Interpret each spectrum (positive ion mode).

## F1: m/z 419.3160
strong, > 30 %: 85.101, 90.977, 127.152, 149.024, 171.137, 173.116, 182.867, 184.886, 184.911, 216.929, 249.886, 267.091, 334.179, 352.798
Ion formula probably C26H43O4+. Some main peaks are unassigned, so the spectrum may be mixed. RT = 543 s

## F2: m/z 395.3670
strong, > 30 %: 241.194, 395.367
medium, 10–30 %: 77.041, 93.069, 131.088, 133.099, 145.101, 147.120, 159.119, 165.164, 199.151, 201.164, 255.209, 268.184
Ion formula probably C29H47+. This scan alone may not settle the call. Some main peaks are unassigned, so the spectrum may be mixed. RT = 524 s

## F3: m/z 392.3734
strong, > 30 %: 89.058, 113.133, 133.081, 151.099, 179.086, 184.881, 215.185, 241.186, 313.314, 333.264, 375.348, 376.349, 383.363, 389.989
Ion formula probably C22H50NO4+. This scan alone may not settle the call. Some main peaks are unassigned, so the spectrum may be mixed. RT = 500 s

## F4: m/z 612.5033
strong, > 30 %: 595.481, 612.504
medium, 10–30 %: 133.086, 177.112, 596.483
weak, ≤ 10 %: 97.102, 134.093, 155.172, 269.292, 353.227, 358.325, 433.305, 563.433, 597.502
Ion formula probably C32H70NO9+. RT = 490 s

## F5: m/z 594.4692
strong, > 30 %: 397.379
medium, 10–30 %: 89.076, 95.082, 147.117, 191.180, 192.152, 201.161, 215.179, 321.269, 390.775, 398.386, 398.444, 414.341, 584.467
Ion formula probably C35H64NO6+. This scan alone may not settle the call. RT = 516 s

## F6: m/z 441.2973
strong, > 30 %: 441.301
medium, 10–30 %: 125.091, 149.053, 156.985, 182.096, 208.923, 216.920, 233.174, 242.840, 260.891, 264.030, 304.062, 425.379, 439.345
Ion formula probably C26H42NaO4+. This ion alone may not settle the call. Some main peaks are unassigned, so the spectrum may be mixed. RT = 544 s

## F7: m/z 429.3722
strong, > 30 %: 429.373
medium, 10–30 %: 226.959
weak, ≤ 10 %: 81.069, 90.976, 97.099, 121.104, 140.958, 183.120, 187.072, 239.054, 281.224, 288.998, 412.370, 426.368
Ion formula probably C29H49O2+. RT = 535 s

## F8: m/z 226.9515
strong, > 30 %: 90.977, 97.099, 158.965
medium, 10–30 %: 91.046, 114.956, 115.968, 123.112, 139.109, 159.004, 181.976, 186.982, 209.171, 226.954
Likely inorganic or metal-containing ion. This scan alone may not settle the call. RT = 530 s

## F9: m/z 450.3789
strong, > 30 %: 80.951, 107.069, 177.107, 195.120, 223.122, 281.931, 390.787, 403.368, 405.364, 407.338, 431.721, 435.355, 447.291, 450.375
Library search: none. No formula scored well. Fragments with one fitting formula: 107.069 C4H11O3+. RT = 504 s

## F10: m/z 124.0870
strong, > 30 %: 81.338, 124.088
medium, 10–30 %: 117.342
Ion formula C6H10N3+; adduct and structure open. This scan alone may not settle the call. RT = 512 s

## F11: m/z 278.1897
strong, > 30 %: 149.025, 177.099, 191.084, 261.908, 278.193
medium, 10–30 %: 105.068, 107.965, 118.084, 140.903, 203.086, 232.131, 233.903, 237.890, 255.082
Ion formula probably C20H24N+. This scan alone may not settle the call. Some main peaks are unassigned, so the spectrum may be mixed. RT = 544 s

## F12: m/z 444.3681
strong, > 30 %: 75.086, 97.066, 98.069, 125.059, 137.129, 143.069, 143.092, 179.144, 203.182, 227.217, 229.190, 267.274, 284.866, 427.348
Ion formula probably C25H50NO5+. This scan alone may not settle the call. Some main peaks are unassigned, so the spectrum may be mixed. RT = 510 s

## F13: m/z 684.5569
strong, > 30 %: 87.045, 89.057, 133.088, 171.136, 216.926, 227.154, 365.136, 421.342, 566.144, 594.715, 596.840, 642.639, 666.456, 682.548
Ion formula probably C36H78NO10+. This scan alone may not settle the call. Some main peaks are unassigned, so the spectrum may be mixed. RT = 529 s

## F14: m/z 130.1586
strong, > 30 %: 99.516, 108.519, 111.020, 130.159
Ion formula probably C8H20N+. This scan alone may not settle the call. Some main peaks are unassigned, so the spectrum may be mixed. RT = 523 s

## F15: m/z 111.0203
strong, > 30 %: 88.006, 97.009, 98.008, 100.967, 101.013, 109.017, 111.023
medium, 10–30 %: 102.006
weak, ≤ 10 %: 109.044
Ion formula probably C2H8O3P+. This scan alone may not settle the call. Some main peaks are unassigned, so the spectrum may be mixed. RT = 517 s

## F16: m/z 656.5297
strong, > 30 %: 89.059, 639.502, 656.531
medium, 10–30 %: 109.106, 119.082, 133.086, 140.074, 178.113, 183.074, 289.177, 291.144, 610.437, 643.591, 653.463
Ion formula C34H74NO10+; adduct and structure open. This scan alone may not settle the call. Some main peaks are unassigned, so the spectrum may be mixed. RT = 488 s

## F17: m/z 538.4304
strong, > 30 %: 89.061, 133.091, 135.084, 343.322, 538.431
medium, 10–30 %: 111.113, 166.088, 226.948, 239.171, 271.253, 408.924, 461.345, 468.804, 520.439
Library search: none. No formula scored well. Fragments with one fitting formula: 89.061 C4H9O2+. RT = 500 s

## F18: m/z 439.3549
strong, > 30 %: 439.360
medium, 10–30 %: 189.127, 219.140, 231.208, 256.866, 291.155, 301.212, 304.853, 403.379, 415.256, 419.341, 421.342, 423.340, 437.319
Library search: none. No formula scored well. Neutral losses: H2O to 421.342, HCl to 403.379. RT = 515 s

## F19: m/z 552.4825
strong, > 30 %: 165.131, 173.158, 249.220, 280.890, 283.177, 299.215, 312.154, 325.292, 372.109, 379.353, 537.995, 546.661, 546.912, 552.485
Ion formula probably C30H66NO7+. This scan alone may not settle the call. Some main peaks are unassigned, so the spectrum may be mixed. RT = 533 s

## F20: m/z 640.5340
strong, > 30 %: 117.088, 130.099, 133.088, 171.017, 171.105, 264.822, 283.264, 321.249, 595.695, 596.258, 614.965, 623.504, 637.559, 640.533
Ion formula probably C34H74NO9+. This scan alone may not settle the call. Some main peaks are unassigned, so the spectrum may be mixed. RT = 528 s

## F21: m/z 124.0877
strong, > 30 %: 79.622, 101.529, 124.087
Ion formula C6H10N3+; adduct and structure open. This scan alone may not settle the call. RT = 497 s

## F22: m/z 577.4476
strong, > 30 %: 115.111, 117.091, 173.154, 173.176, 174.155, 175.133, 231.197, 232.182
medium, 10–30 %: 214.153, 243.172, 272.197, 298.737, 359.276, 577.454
Ion formula probably C35H61O6+. This scan alone may not settle the call. Some main peaks are unassigned, so the spectrum may be mixed. RT = 534 s

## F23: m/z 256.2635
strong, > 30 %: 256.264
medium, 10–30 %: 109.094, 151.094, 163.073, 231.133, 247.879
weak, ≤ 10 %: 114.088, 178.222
Ion formula C16H34NO+; adduct and structure open. This scan alone may not settle the call. RT = 489 s

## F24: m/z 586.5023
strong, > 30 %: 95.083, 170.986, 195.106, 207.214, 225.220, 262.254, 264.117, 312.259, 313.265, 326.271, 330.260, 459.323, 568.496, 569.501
Ion formula probably C34H68NO6+. Some main peaks are unassigned, so the spectrum may be mixed. RT = 487 s

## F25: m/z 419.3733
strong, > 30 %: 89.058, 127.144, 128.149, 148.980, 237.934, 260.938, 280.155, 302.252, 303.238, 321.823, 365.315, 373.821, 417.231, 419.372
Ion formula C24H51O5+; adduct and structure open. This ion alone may not settle the call. Some main peaks are unassigned, so the spectrum may be mixed. RT = 500 s

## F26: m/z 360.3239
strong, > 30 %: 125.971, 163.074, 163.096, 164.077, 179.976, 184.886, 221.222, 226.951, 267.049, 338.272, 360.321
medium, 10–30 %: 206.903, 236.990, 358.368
Ion formula probably C22H43NNaO+. This ion alone may not settle the call. Some main peaks are unassigned, so the spectrum may be mixed. RT = 521 s

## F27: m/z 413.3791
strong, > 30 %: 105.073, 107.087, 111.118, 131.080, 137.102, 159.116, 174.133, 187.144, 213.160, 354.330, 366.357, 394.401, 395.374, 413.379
Ion formula probably C29H49O+. Some main peaks are unassigned, so the spectrum may be mixed. RT = 491 s

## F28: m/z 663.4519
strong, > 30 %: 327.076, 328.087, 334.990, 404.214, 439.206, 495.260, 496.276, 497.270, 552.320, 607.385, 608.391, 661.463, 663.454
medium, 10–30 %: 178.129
Ion formula probably C42H64O4P+. Some main peaks are unassigned, so the spectrum may be mixed. RT = 543 s

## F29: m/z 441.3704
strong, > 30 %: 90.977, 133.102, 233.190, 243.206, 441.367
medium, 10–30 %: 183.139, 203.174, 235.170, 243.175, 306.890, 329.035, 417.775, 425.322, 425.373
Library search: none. Candidate ion formulas, none certain: C25H49N2O4+, score 0.09. RT = 505 s

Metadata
Species: Homo sapiens
Instrument: maXis
Sample: material: skin swab, Foot; method: C18 positive ESI, maXis Q-TOF; treatment: personal products resumed; time: week 9; clinical group: healthy
Dataset: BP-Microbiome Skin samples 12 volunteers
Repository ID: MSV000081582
